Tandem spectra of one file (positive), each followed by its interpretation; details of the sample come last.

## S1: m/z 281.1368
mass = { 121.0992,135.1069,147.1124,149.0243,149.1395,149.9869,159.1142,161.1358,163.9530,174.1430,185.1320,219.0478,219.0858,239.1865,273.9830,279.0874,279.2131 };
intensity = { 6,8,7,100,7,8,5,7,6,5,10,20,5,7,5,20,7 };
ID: Tentative composition C15H21O5+. This scan alone may not settle the call. RT 285 s.
Fragment ions: 149.0243 = C8H5O3+; 185.1320 = C14H17+ loss of CH4O5

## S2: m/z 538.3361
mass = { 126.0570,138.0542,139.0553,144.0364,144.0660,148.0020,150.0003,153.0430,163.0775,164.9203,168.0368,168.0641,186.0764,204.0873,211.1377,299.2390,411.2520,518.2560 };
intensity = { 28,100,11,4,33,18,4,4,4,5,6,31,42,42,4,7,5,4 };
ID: C29H48NO8+; most likely C29H47NO8 as [M+H]+. No structure assigned. RT 247 s.
Fragment ions: 138.0542 = C7H8NO2+; 144.0660 = C6H10NO3+; 168.0641 = C8H10NO3+; 186.0764 = C8H12NO4+; 204.0873 = C8H14NO5+; 411.2520 = C26H35O4+

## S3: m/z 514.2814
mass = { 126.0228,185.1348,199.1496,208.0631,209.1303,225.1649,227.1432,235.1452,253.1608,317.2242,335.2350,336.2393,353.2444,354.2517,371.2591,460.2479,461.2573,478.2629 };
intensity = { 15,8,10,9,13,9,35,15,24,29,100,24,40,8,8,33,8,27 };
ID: [M+H]+ of C26H43NO7S; best candidate, uncertain: 7-oxo-taurodeoxycholate, CC(CCC(=O)NCCS(=O)(=O)O)C1CCC2C3C(=O)CC4CC(O)CCC4(C)C3CC(O)C12C. RT 241 s.
Fragment ions: 126.0228 = C2H8NO3S+; 185.1348 = C11H21S+; 199.1496 = C12H23S+; 208.0631 = C7H14NO4S+; 225.1649 = C17H21+; 227.1432 = C16H19O+; 253.1608 = C15H25OS+; 317.2242 = C24H29+; 335.2350 = C24H31O+; 353.2444 = C24H33O2+; 461.2573 = C23H41O7S+ loss of C3H3N; 478.2629 = C26H40NO5S+ loss of 2 H2O
Possible structures for C26H43NO7S [M+H]+ (probability): 70% 7-oxo-taurodeoxycholate, CC(CCC(=O)NCCS(=O)(=O)O)C1CCC2C3C(=O)CC4CC(O)CCC4(C)C3CC(O)C12C; 30% other

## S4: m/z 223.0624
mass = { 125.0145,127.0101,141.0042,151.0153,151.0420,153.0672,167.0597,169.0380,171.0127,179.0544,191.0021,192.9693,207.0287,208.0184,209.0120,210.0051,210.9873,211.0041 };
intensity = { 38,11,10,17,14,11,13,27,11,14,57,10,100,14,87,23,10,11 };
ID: Reads as siloxane background ion. This scan alone may not settle the call. RT 281 s.

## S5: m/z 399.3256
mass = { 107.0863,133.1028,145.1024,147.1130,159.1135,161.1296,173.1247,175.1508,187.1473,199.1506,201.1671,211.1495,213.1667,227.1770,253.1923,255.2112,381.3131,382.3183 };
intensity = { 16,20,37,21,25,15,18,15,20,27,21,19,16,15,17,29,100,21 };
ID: Ion formula C27H43O2+; adduct and structure open. This scan alone may not settle the call. RT 305 s.

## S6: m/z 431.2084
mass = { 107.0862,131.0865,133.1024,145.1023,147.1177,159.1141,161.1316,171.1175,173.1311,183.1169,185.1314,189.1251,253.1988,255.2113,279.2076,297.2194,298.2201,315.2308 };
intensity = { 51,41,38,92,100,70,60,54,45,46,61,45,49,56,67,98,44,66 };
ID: Tentative composition C21H35O7S+. This scan alone may not settle the call. RT 227 s.
Fragment ions: 107.0862 = C8H11+; 131.0865 = C10H11+; 145.1023 = C11H13+; 147.1177 = C11H15+; 161.1316 = C12H17+; 171.1175 = C13H15+; 173.1311 = C13H17+; 183.1169 = C14H15+; 185.1314 = C14H17+; 253.1988 = C16H29S+; 255.2113 = C19H27+

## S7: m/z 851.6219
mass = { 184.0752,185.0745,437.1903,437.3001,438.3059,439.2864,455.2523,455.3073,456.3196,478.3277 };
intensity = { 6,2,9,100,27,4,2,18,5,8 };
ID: Tentative composition C54H84NaO6+. RT 372 s.
Fragment ions: 437.3001 = C27H42NaO3+; 439.2864 = C28H39O4+
Possible structures for C27H42O3 [2M+Na]+ (probability): 29% diosgenin, CC1CCC2(OC1)OC1CC3C4CC=C5CC(O)CCC5(C)C4CCC3(C)C1C2C; 71% other

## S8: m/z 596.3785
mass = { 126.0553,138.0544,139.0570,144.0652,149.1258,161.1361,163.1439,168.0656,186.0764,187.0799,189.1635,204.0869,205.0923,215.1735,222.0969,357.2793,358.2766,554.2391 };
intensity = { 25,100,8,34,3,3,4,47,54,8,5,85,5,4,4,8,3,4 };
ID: [M+H]+ of C32H53NO9; a weak lead is CC(=O)NC1C(OC2CC3C4CCC(C(C)CCC(=O)O)C4(C)CCC3C3(C)CCC(O)CC23)OC(CO)C(O)C1O or something close to it. Likely class: Steroids and steroid derivatives. RT 266 s.
Fragment ions: 126.0553 = C6H8NO2+; 138.0544 = C7H8NO2+; 144.0652 = C6H10NO3+; 168.0656 = C8H10NO3+; 186.0764 = C8H12NO4+; 189.1635 = C14H21+; 204.0869 = C8H14NO5+; 222.0969 = C8H16NO6+; 357.2793 = C24H37O2+
Possible structures for C32H53NO9 [M+H]+ (probability): 11% CC(=O)NC1C(OC2CC3C4CCC(C(C)CCC(=O)O)C4(C)CCC3C3(C)CCC(O)CC23)OC(CO)C(O)C1O; 8% CC(=O)NC1C(OC2CCC3(C)C(C2)CC(O)C2C3CCC3(C)C(C(C)CCC(=O)O)CCC23)OC(CO)C(O)C1O; 5% CC(=O)NC1C(OC2CC3CC(O)CCC3(C)C3CCC4(C)C(C(C)CCC(=O)O)CCC4C23)OC(CO)C(O)C1O; 5% CC(=O)NC1C(OC2CCC3(C)C(CCC4C3CC(O)C3(C)C(C(C)CCC(=O)O)CCC43)C2)OC(CO)C(O)C1O; 4% CC(=O)NC1C(OC2CCC3(C)C(C2)C(O)CC2C4CCC(C(C)CCC(=O)O)C4(C)CCC23)OC(CO)C(O)C1O; 67% other

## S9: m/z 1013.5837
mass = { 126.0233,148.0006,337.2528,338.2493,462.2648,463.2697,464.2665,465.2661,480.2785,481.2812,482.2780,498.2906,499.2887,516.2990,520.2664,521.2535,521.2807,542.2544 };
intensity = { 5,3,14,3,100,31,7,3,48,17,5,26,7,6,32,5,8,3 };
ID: Tentative composition C52H89N2O13S2+. Another ion of the same compound would help confirm this. RT 265 s.

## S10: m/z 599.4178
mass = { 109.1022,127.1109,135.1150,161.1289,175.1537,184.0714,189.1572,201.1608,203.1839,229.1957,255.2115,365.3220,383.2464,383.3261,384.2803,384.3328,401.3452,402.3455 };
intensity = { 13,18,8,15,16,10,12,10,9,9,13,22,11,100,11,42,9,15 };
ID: Tentative composition C33H59O9+. Much of the strong signal is not assigned to this ion. RT 311 s.

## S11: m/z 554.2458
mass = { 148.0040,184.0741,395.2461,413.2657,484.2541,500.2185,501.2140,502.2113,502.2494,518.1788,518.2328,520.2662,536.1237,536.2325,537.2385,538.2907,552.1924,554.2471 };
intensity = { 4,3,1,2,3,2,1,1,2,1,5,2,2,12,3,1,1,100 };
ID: Tentative composition C29H36N3O8+. This scan alone may not settle the call. RT 260 s.

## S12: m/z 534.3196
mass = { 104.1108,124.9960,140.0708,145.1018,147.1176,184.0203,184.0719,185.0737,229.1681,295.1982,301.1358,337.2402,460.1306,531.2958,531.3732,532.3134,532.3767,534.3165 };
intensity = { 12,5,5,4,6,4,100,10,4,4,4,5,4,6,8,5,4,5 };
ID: A weak lead: PC 18:2, C26H48NO8P, [M+H]+. RT 308 s.
Fragment ions: 140.0708 = C7H10NO2+; 147.1176 = C11H15+; 184.0719 = C5H15NO4P+

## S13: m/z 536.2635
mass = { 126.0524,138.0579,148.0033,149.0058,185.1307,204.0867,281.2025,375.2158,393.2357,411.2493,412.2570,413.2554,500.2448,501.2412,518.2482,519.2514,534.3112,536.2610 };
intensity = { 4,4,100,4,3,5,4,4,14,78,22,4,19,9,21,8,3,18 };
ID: [M+Na]+ of C26H43NO7S; a weak lead is CC(CCC(=O)NCCS(=O)(=O)O)C1CCC2C3C(O)CC4CC(O)CCC4(C)C3CC(=O)C12C or something close to it. Likely class: Steroids and steroid derivatives. RT 242 s.
Fragment ions: 126.0524 = C4H9NNaO2+; 204.0867 = C8H14NO5+; 411.2493 = C24H36NaO4+; 536.2610 = precursor

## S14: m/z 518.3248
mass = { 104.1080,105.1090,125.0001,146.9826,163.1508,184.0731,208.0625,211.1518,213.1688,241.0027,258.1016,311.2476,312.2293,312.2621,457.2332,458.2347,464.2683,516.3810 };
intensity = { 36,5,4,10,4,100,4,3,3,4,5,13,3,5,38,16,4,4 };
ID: A weak lead: LPC 18:3, C26H48NO7P, [M+H]+. RT 332 s.
Fragment ions: 104.1080 = C5H14NO+; 125.0001 = C2H6O4P+; 146.9826 = C4H4O4P+; 184.0731 = C5H15NO4P+

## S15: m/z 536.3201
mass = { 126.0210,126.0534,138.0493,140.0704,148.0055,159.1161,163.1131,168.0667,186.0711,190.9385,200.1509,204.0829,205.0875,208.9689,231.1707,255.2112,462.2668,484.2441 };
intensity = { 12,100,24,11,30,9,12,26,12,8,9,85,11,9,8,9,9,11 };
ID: Tentative composition C29H46NO8+. Much of the strong signal is not assigned to this ion. RT 235 s.

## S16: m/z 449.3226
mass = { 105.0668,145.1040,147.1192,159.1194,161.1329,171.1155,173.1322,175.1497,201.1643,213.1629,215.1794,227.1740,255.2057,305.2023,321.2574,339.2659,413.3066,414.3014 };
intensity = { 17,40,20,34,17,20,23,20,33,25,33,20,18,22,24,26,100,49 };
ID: [M+H-H2O]+ of C27H46O6; a weak lead is CC(CCCC(CO)C(=O)O)C1CCC2C3C(O)CC4CC(O)CCC4(C)C3CC(O)C12C or something close to it. Likely class: Steroids and steroid derivatives. RT 302 s.
Fragment ions: 161.1329 = C12H17+; 171.1155 = C13H15+; 173.1322 = C13H17+; 201.1643 = C15H21+; 213.1629 = C16H21+; 215.1794 = C16H23+; 321.2574 = C24H33+; 339.2659 = C24H35O+; 413.3066 = C27H41O3+ loss of 2 H2O

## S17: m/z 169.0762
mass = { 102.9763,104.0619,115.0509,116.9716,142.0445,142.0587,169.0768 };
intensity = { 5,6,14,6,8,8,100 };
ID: Ion formula C11H9N2+; adduct and structure open. This scan alone may not settle the call. RT 157 s.

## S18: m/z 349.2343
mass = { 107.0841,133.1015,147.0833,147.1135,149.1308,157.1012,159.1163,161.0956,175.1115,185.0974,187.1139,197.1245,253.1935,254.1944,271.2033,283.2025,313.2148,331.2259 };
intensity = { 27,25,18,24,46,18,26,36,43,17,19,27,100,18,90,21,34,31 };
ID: C21H33O4+; most likely C21H32O4 as [M+H]+. No structure assigned. Likely class: Steroids and steroid derivatives. RT 221 s.
Fragment ions: 107.0841 = C8H11+; 133.1015 = C10H13+; 157.1012 = C12H13+; 159.1163 = C12H15+; 161.0956 = C11H13O+; 175.1115 = C12H15O+; 185.0974 = C13H13O+; 253.1935 = C19H25+ loss of C2H8O4; 271.2033 = C19H27O+ loss of C2H6O3; 313.2148 = C21H29O2+ loss of 2 H2O; 331.2259 = C21H31O3+ loss of H2O
Possible structures for C21H32O4 [M+H]+ (probability): 44% CC(=O)C1(O)CCC2C3CCC4CC(O)CCC4(C)C3C(=O)CC21C; 30% Alfadolone, CC12CC(=O)C3C(CCC4CC(O)CCC43C)C1CCC2C(=O)CO; 6% CC(=O)C1(O)CCC2C3CC(=O)C4CC(O)CCC4(C)C3CCC21C; 20% other

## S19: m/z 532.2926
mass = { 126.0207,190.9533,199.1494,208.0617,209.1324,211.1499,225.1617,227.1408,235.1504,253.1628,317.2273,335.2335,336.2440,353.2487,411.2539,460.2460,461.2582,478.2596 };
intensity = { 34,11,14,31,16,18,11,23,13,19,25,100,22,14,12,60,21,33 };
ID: C26H46NO8S+; most likely C26H45NO8S as [M+H]+. No structure assigned. Likely class: Steroids and steroid derivatives. RT 240 s.
Fragment ions: 126.0207 = C2H8NO3S+; 199.1494 = C15H19+; 208.0617 = C10H10NO4+; 209.1324 = C16H17+; 211.1499 = C13H23S+; 225.1617 = C17H21+; 227.1408 = C16H19O+; 235.1504 = C15H23S+; 411.2539 = C23H39O4S+; 461.2582 = C23H41O7S+ loss of C3H5NO; 478.2596 = C26H40NO5S+ loss of 3 H2O
Possible structures for C26H45NO8S [M+H]+ (probability): 5% CC(CCC(=O)NCCS(=O)(=O)O)C1CCC2C3C(O)CC4C(O)C(O)CCC4(C)C3CC(O)C12C; 4% CC(CCC(=O)NCCS(=O)(=O)O)C1CCC2C3C(O)C(O)C4CC(O)CCC4(C)C3CC(O)C12C (in silico); 4% CC(CCC(=O)NCCS(=O)(=O)O)C1CCC2(O)C3C(O)CC4CC(O)CC(O)C4(C)C3CCC12C; 87% other

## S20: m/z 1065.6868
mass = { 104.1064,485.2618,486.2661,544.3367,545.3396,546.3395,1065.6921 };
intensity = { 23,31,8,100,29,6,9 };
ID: Ion formula C52H104N2NaO14P2+; adduct and structure open. Much of the strong signal is not assigned to this ion. RT 363 s.

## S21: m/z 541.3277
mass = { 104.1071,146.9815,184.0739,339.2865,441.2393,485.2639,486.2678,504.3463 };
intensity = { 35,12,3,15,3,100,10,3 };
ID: Precursor loses C4H8 to 485.2639. By mass alone: 104.1071 C5H14NO+. Commonly read as 104.1071 (choline), though other structures fit. RT 365 s.

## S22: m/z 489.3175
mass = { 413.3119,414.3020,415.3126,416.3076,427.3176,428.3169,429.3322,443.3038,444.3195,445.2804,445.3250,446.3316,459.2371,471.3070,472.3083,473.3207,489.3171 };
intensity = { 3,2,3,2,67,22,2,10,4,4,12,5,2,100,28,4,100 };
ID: C27H46NaO6+; most likely C27H46O6 as [M+Na]+. No structure assigned. RT 312 s.
Fragment ions: 427.3176 = C26H44NaO3+ loss of CH2O3; 445.3250 = C26H46NaO4+ loss of CO2; 471.3070 = C27H44NaO5+ loss of H2O; 489.3171 = precursor
Possible structures for C27H46O6 [M+Na]+ (probability): 7% CC(CCC(O)C(C)C(=O)O)C1CCC2C3C(O)CC4CC(O)CCC4(C)C3CC(O)C12C; 5% CC(CCCC(C)(O)C(=O)O)C1CCC2C3C(O)CC4CC(O)CCC4(C)C3CC(O)C12C; 88% other

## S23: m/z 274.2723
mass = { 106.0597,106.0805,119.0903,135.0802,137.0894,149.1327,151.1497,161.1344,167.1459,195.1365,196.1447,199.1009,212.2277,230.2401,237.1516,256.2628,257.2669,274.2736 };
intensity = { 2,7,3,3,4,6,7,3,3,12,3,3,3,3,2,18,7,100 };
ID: Ion formula C16H36NO2+; adduct and structure open. This scan alone may not settle the call. RT 286 s.

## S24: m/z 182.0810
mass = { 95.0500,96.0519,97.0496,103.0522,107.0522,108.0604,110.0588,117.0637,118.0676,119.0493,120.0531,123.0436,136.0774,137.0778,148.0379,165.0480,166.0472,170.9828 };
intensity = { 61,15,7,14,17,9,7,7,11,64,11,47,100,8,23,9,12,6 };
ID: Ion formula C9H12NO3+; adduct and structure open. Likely class: Carboxylic acids and derivatives. This scan alone may not settle the call. RT 24 s.
Fragment ions: 95.0500 = C6H7O+ loss of C3H5NO2; 110.0588 = C6H8NO+ loss of C3H4O2; 119.0493 = C8H7O+ loss of CH5NO2; 123.0436 = C7H7O2+ loss of C2H5NO; 148.0379 = C8H6NO2+ loss of CH6O

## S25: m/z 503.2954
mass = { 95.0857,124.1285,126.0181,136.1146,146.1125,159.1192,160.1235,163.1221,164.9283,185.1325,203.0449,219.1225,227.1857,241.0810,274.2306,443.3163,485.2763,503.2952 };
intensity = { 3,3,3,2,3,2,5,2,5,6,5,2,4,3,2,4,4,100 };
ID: Tentative composition C29H43O7+. May be an in-source fragment. RT 273 s.

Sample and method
Source given for the study: animalia
Acquired on: maXis
Preparation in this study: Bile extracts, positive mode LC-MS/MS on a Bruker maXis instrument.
Method: positive mode LC-MS/MS, maXis
Material: bile
Study: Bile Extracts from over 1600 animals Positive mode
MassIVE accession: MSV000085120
